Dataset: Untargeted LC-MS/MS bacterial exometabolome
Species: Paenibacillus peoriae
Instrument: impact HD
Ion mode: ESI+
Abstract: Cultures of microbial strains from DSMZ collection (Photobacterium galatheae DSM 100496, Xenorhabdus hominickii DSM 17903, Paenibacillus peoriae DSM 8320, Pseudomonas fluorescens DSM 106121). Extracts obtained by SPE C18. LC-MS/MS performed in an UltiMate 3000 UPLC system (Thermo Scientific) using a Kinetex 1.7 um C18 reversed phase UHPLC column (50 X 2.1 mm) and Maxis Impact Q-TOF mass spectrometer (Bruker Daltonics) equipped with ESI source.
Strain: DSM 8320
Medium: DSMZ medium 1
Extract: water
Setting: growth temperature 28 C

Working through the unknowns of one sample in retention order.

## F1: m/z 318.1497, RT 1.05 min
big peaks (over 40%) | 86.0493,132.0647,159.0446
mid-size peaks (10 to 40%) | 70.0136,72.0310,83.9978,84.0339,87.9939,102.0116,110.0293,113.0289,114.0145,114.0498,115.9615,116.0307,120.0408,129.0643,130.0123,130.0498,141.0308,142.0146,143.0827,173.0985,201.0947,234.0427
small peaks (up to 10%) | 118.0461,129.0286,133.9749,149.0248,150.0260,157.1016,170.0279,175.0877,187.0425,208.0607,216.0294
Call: Low-mass fragments fit 157.1016 C12H13+, 132.0647 C5H10NO3+, 130.0498 C5H8NO3+. Formula: undetermined. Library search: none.

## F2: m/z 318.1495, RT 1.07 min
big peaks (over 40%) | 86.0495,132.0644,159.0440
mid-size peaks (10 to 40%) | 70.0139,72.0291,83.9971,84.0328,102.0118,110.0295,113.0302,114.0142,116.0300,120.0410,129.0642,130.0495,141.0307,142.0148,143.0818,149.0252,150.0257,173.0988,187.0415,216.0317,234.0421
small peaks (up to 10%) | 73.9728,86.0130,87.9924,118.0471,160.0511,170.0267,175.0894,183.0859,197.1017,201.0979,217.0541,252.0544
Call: Low-mass fragments fit 132.0644 C5H10NO3+. Formula: undetermined. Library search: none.

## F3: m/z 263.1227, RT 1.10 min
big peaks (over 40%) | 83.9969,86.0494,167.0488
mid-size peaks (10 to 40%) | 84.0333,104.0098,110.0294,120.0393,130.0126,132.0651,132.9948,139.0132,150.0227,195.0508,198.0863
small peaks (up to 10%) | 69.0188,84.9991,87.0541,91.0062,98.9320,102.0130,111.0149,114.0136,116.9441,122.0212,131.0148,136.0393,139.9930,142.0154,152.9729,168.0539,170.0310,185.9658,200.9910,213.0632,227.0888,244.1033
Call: Low-mass fragments fit 132.0651 C5H10NO3+. Formula: undetermined. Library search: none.

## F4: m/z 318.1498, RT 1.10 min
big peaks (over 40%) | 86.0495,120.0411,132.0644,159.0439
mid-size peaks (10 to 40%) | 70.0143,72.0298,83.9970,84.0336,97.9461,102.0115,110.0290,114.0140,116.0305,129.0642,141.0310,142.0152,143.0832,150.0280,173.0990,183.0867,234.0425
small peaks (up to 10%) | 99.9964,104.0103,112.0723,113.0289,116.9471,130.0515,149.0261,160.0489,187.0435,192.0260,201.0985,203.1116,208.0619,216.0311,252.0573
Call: Low-mass fragments fit 132.0644 C5H10NO3+. Formula: undetermined. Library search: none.

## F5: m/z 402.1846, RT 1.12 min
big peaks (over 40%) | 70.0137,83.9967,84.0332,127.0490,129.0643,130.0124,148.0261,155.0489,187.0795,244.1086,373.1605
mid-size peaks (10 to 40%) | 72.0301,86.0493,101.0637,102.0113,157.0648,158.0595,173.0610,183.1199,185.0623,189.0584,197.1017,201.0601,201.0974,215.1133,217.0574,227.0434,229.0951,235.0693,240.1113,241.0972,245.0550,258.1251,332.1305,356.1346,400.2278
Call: Formula: undetermined. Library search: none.

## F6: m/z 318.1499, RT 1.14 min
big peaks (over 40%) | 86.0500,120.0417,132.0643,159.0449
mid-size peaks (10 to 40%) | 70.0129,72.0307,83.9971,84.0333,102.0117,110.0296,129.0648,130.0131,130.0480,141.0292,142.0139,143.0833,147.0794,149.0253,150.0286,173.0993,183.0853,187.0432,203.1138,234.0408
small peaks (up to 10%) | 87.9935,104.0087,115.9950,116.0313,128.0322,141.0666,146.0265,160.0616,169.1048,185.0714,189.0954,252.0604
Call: Low-mass fragments fit 142.0139 C5H4NO4+, 132.0643 C5H10NO3+. Formula: undetermined. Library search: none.

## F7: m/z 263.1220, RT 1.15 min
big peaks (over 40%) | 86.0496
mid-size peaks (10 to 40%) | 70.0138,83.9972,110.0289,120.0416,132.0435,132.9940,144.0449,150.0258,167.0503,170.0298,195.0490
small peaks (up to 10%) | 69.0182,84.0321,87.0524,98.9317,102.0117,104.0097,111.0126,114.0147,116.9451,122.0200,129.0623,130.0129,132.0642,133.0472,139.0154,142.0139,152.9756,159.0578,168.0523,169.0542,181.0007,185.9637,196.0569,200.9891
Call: Low-mass fragments fit 132.0642 C5H10NO3+. Formula: undetermined. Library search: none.

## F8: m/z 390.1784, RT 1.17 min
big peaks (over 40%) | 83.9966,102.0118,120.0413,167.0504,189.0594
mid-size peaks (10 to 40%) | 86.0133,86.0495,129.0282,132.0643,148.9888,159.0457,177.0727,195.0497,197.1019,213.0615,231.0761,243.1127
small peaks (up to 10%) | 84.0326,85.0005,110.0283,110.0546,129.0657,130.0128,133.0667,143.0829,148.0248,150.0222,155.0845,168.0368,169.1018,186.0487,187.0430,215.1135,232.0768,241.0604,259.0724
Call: Low-mass fragments fit 169.1018 C13H13+, 132.0643 C5H10NO3+. Formula: undetermined. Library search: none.
